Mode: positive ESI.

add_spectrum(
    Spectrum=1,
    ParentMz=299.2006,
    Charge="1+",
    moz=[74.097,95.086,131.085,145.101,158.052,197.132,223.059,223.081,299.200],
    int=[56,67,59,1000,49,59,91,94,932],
    assignment=["","C7H11+","C10H11+","C11H13+","","","","","precursor"]
)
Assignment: Ion formula probably C20H27O2+. Observed at 8.8 min.
Candidates for C20H26O2 [M+H]+, with the chance of each: 0.12 COC1=CC2=CCC3C(CCC4(C)C(=O)C5CC5C34)C2CC1; 0.06 C=C(C)C(=O)OC1(C2CCCC2)CCCCc2ccccc21; 0.82 not listed

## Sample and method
Acquired on: Q Exactive
Method: LC-MS/MS positive mode, Q Exactive
Run type: blank
Study: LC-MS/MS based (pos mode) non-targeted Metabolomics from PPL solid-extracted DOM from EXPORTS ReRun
Keywords: dom, EXPORTS, Marine Metabolomics
